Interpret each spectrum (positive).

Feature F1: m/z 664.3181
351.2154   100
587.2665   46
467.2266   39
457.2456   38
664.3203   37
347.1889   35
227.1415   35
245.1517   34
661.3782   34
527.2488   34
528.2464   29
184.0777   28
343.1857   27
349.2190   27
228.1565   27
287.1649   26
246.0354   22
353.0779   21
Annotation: No confident formula. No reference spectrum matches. Retention 294 s.

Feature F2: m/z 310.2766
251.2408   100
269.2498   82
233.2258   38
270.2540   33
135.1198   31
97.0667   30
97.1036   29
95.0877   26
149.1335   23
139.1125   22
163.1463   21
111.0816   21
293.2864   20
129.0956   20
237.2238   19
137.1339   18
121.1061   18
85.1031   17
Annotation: Best ion formula, uncertain: C19H36NO2+. Confidence 0.79. Retention 451 s.
Annotated peaks: 269.2498 = C17H33O2+ loss of C2H3N; 251.2408 = C17H31O+ loss of C2H5NO; 237.2238 = C16H29O+ loss of C3H7NO; 149.1335 = C11H17+ loss of C8H19NO2; 139.1125 = C9H15O+ loss of C10H21NO; 137.1339 = C10H17+ loss of C9H19NO2; 111.0816 = C7H11O+ loss of C12H25NO; 97.1036 = C7H13+; 97.0667 = C6H9O+; 95.0877 = C7H11+; 85.1031 = C6H13+

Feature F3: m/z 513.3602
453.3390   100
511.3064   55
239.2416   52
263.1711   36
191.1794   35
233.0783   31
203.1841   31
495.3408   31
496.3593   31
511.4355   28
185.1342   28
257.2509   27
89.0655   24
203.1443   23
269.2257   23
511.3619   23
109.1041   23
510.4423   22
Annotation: Best ion formula, uncertain: C32H49O5+. Retention 458 s.

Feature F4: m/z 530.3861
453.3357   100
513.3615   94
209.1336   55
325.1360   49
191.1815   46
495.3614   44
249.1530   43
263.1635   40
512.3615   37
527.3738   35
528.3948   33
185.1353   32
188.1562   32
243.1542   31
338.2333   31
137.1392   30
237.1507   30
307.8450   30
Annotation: Best ion formula, uncertain: C32H52NO5+. Retention 459 s.

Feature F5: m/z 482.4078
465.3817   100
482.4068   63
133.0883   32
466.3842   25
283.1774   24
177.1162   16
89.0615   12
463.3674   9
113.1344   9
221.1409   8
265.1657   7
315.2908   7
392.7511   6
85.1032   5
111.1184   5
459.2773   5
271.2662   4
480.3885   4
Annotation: Likely formula C25H52O7 ([M+NH4]+, ion C25H56NO7+). Likely class: Organooxygen compounds. Confidence 0.87. Retention 394 s.
Possible structures for C25H52O7 [M+NH4]+ (probability): CCCCCCCCCCCCCOCCOCCOCCOCCOCCOCCO, p=23%; CC(C)CCCCCCCCCCOCCOCCOCCOCCOCCOCCO, p=15%; something else, p=62%
Annotated peaks: 482.4068 = C25H56NO7+ precursor; 465.3817 = C25H53O7+ loss of NH3; 283.1774 = C12H27O7+ loss of C13H29N; 265.1657 = C12H25O6+; 113.1344 = C8H17+; 111.1184 = C8H15+; 85.1032 = C6H13+

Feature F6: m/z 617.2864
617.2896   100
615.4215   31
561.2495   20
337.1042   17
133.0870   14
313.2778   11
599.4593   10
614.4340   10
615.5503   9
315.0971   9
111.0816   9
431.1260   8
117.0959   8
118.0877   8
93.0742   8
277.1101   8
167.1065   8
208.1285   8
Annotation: By mass alone: 118.0877 C5H12NO2+. No confident formula. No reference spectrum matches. Retention 450 s.

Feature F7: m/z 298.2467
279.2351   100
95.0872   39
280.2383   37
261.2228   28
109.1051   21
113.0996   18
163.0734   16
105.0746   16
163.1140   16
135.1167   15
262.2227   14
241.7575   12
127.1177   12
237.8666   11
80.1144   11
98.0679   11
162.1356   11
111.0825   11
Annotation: Composition C18H33O3+; not identified further. What was isolated is the M+1 isotope of that ion. Retention 295 s.

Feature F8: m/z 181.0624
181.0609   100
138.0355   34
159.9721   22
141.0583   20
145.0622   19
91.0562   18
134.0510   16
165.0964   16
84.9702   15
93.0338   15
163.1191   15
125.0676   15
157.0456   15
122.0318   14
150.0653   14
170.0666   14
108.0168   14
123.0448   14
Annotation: No confident formula. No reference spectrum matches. Retention 124 s.

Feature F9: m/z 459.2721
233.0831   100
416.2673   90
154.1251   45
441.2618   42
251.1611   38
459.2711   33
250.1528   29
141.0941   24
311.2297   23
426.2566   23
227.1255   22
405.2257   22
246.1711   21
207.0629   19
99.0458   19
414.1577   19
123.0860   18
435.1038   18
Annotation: Precursor loses H2O to 441.2618, HNCO to 416.2673. No confident formula. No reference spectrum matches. Retention 233 s.

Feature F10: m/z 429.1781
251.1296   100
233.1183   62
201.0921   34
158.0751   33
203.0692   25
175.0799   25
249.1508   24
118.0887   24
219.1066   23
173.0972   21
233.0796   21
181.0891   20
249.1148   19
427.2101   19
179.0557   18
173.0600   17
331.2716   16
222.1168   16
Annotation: Precursor loses C6H12O6 to 249.1148. By mass alone: 118.0887 C5H12NO2+. No confident formula. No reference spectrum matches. Retention 162 s.

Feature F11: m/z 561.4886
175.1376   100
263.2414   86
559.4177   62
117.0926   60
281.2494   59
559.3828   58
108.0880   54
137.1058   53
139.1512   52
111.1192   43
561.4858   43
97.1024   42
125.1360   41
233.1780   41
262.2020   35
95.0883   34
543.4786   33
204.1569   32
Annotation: Possibly a dimer of the ion at 281.2494. Precursor loses H2O to 543.4786. By mass alone: 111.1192 C8H15+, 97.1024 C7H13+. No confident formula. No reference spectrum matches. Retention 443 s.

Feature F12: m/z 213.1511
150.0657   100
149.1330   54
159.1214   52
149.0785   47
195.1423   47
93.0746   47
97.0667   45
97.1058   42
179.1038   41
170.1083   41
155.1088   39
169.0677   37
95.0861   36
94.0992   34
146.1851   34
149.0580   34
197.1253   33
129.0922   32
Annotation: Best ion formula, uncertain: C12H21O3+. Some main peaks are unassigned, so the spectrum may be mixed. Retention 322 s.

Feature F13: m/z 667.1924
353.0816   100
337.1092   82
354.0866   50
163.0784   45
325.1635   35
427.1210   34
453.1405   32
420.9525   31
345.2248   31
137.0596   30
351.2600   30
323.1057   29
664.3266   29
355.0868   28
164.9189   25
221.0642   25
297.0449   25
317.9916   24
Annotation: Tentative formulas, best first: C22H39N2O19S+ 0.16. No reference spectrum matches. Retention 102 s.

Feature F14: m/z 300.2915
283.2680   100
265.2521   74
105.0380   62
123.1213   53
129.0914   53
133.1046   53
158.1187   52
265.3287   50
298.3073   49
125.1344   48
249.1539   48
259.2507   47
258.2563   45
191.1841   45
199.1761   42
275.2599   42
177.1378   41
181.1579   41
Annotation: Composition C18H38NO2+; not identified further. Some main peaks are unassigned, so the spectrum may be mixed. Retention 469 s.

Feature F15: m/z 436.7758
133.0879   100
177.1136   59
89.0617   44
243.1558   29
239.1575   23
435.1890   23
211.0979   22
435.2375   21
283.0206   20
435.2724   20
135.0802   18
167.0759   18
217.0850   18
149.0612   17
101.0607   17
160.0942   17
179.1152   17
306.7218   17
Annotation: By mass alone: 89.0617 C4H9O2+. Often a marker: 89.0617 (polyethylene glycol unit); isomers are possible. No confident formula. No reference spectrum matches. Retention 200 s.

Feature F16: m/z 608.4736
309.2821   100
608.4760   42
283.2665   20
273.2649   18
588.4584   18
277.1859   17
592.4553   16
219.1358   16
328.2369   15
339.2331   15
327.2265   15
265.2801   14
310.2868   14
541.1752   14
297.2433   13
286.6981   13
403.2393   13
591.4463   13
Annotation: Precursor loses NH3 to 591.4463. No confident formula. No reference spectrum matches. Retention 469 s.

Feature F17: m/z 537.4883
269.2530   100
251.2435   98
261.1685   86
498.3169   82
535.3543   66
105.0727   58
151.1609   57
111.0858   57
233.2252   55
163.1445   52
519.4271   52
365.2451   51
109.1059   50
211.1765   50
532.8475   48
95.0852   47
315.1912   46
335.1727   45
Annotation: Best ion formula, uncertain: C34H65O4+. This spectrum alone may not be enough to confirm it. Some main peaks are unassigned, so the spectrum may be mixed. Retention 455 s.

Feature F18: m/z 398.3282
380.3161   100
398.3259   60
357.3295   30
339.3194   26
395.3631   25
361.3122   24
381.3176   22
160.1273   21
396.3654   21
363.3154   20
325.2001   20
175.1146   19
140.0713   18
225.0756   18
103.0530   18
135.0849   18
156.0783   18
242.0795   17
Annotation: Best ion formula, uncertain: C23H44NO4+. This scan alone may not settle the call. Retention 460 s.

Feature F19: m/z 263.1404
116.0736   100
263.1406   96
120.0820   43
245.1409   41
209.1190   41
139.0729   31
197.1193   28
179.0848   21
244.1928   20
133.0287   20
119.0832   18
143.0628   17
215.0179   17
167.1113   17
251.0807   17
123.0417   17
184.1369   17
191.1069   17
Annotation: By mass alone: 120.0820 C8H10N+. Often a marker: 120.0820 (phenylalanine immonium); isomers are possible. No confident formula. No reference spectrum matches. Retention 132 s.

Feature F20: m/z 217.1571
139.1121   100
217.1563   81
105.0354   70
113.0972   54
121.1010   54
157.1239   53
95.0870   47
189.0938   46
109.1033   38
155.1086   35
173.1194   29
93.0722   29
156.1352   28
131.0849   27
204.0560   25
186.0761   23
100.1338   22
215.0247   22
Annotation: By mass alone: 109.1033 C8H13+, 95.0870 C7H11+, 93.0722 C7H9+. Tentative formulas, best first: C10H21N2O3+ 0.13. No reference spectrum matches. Retention 169 s.

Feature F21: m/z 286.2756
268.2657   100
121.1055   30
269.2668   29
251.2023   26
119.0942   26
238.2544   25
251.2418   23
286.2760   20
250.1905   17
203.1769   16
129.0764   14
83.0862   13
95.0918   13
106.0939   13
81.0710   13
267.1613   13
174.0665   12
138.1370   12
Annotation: Best ion formula, uncertain: C17H36NO2+. Some main peaks are unassigned, so the spectrum may be mixed. Retention 314 s.

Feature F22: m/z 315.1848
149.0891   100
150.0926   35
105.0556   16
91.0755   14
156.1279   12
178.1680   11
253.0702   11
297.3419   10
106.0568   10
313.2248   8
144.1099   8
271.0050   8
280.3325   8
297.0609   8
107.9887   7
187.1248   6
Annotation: By mass alone: 105.0556 C4H9O3+, 91.0755 C4H11O2+. No confident formula. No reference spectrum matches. Retention 568 s.

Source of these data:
Source: Homo sapiens
MS platform: maXis
Study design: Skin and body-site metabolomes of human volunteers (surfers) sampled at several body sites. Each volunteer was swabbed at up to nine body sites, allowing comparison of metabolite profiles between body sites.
Preparation in this study: Swab samples, reversed-phase C18 column, positive ion mode LC-MS on a maXis qTOF instrument.
Run details: material: swab, nose; method: C18 column, positive mode, maXis
Data set: Surferbiome Morocco
